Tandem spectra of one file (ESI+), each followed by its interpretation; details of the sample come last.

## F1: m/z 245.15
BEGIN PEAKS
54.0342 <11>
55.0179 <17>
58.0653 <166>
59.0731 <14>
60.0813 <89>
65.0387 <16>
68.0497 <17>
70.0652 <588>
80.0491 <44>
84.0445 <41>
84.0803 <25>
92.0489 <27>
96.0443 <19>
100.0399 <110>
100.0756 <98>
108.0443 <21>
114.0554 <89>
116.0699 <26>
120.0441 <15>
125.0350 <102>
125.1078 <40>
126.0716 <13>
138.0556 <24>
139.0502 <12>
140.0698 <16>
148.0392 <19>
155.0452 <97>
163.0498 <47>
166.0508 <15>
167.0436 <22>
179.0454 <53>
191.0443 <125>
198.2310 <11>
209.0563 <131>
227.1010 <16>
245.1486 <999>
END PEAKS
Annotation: By mass alone: 125.1078 C7H13N2+, 114.0554 C5H8NO2+, 100.0756 C5H10NO+, 100.0399 C4H6NO2+, 84.0445 C4H6NO+, 80.0491 C5H6N+, 70.0652 C4H8N+, 60.0813 C3H10N+, 58.0653 C3H8N+. Commonly read as 70.0652 (proline immonium), though other structures fit. No formula scored well. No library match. Eluted at 641 s.

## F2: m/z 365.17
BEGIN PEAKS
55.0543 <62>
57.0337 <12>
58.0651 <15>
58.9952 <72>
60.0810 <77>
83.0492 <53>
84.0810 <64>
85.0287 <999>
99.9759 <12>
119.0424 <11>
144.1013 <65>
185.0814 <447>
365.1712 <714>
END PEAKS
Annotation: By mass alone: 85.0287 C4H5O2+, 84.0810 C5H10N+, 83.0492 C5H7O+, 60.0810 C3H10N+, 55.0543 C4H7+. Commonly read as 85.0287 (the acylcarnitine marker), though other structures fit. No formula scored well. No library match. Eluted at 641 s.

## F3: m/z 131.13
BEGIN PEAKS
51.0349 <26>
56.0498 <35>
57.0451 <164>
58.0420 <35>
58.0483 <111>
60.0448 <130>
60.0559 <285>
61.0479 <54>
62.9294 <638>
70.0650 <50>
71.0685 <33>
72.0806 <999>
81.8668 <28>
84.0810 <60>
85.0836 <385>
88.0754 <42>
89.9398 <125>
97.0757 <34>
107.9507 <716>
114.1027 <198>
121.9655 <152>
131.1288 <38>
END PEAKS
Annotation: By mass alone: 114.1027 C5H12N3+, 84.0810 C5H10N+, 72.0806 C4H10N+, 70.0650 C4H8N+, 60.0448 C2H6NO+, 57.0451 C2H5N2+. No formula scored well. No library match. Eluted at 641 s.

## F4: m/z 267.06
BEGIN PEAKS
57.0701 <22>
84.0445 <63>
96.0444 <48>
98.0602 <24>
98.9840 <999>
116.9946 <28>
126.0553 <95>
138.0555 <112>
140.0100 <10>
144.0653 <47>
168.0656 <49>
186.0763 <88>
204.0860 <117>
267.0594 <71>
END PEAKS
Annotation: By mass alone: 138.0555 C7H8NO2+, 126.0553 C6H8NO2+, 84.0445 C4H6NO+. No formula scored well. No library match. Eluted at 641 s.

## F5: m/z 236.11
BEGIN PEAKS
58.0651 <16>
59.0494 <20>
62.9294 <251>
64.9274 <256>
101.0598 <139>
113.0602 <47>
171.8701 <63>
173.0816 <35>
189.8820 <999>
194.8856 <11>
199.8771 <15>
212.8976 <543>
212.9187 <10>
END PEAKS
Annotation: Reads as inorganic or metal-containing ion. (p = 0.80). Eluted at 641 s.

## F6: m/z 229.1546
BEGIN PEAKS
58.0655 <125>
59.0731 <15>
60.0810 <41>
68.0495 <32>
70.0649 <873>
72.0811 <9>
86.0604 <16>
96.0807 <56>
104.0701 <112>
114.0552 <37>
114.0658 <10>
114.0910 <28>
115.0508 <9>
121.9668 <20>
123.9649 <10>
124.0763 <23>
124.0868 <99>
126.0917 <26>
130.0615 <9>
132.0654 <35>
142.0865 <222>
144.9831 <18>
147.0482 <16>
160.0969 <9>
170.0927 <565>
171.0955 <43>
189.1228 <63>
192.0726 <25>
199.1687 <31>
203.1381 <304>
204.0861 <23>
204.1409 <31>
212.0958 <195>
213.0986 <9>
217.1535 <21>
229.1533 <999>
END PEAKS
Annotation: By mass alone: 170.0927 C7H12N3O2+, 142.0865 C7H12NO2+, 104.0701 C4H10NO2+, 96.0807 C6H10N+, 70.0649 C4H8N+, 58.0655 C3H8N+. Commonly read as 70.0649 (proline immonium), though other structures fit. No formula scored well. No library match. Eluted at 642 s.

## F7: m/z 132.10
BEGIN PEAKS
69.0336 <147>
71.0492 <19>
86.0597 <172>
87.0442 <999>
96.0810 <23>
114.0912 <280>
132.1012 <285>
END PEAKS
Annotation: By mass alone: 114.0912 C6H12NO+, 86.0597 C4H8NO+. No formula scored well. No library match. Eluted at 642 s.

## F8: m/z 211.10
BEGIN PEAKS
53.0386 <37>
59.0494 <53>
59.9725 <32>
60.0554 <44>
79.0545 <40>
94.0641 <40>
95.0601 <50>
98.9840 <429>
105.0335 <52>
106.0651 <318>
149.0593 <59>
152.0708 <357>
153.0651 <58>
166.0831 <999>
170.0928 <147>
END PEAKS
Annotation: By mass alone: 106.0651 C7H8N+, 95.0601 C5H7N2+, 59.0494 C3H7O+. No formula scored well. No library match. Eluted at 642 s.

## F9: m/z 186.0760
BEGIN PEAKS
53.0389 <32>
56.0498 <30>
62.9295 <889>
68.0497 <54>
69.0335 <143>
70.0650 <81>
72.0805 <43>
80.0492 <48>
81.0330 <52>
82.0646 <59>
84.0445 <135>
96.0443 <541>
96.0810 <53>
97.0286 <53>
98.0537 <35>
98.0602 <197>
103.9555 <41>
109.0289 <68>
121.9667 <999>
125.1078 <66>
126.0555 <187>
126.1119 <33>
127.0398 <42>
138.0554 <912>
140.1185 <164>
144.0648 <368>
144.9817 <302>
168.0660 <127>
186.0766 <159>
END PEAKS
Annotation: By mass alone: 168.0660 C8H10NO3+, 138.0554 C7H8NO2+, 126.0555 C6H8NO2+, 109.0289 C6H5O2+, 98.0602 C5H8NO+, 97.0286 C5H5O2+, 96.0810 C6H10N+, 96.0443 C5H6NO+, 84.0445 C4H6NO+, 70.0650 C4H8N+, 69.0335 C4H5O+, 68.0497 C4H6N+. No formula scored well. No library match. Eluted at 642 s.

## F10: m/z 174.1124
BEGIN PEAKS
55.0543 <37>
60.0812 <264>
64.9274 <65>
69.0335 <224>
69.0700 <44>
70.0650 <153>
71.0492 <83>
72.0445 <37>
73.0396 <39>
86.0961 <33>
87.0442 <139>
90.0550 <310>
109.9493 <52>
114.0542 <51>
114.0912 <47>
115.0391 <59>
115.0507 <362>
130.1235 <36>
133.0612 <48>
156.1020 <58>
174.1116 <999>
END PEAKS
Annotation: By mass alone: 156.1020 C8H14NO2+, 115.0507 C4H7N2O2+, 115.0391 C5H7O3+, 114.0912 C6H12NO+, 90.0550 C3H8NO2+, 87.0442 C4H7O2+, 86.0961 C5H12N+, 72.0445 C3H6NO+, 71.0492 C4H7O+, 70.0650 C4H8N+, 69.0700 C5H9+, 69.0335 C4H5O+, 60.0812 C3H10N+, 55.0543 C4H7+. Commonly read as 70.0650 (proline immonium), though other structures fit. No formula scored well. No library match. Eluted at 643 s.

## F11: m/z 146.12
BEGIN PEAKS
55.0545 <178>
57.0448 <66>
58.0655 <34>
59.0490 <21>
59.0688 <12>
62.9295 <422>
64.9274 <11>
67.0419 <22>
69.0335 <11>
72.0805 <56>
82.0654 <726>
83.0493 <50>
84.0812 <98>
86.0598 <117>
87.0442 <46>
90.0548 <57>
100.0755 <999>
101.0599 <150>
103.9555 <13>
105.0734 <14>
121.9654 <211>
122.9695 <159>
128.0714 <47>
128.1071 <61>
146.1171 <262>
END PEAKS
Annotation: No formula scored well. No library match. Eluted at 644 s.

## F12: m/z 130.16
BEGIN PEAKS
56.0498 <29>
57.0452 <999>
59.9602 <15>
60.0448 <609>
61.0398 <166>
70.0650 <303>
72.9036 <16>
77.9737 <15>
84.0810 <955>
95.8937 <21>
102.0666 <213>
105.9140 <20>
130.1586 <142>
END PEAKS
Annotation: No formula scored well. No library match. Eluted at 644 s.

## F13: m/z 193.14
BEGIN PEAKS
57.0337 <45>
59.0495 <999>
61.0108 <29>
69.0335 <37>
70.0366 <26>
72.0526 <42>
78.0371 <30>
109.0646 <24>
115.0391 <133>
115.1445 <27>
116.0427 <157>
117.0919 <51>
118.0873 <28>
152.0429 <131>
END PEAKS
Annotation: No formula scored well. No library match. Eluted at 644 s.

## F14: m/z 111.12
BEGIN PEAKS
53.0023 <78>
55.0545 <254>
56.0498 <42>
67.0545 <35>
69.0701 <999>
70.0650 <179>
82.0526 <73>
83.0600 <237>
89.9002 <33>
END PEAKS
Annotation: No formula scored well. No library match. Eluted at 644 s.

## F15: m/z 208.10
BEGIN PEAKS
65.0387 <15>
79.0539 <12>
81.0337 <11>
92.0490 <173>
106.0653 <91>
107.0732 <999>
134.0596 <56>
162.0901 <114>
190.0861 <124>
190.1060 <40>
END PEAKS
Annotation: No formula scored well. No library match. Eluted at 644 s.

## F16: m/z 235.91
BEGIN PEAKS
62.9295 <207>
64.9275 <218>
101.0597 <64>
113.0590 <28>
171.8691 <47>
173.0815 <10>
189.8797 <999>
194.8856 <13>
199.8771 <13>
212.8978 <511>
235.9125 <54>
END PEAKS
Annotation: Reads as inorganic or metal-containing ion. (p = 0.80). Eluted at 645 s.

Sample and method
Source: Homo sapiens
Mass spectrometer: Q Exactive
Preparation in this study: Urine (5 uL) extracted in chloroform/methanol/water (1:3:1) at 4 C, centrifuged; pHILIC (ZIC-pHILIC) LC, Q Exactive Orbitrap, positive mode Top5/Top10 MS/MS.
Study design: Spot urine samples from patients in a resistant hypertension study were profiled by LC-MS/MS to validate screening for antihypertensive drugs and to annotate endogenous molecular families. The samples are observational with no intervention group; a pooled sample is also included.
Clinical group: resistant hypertension patients
Method: pHILIC, Q Exactive, positive mode MS/MS
Smoking: NonSmoker
Extract: chloroform/methanol/water (1:3:1)
Material: urine
Project: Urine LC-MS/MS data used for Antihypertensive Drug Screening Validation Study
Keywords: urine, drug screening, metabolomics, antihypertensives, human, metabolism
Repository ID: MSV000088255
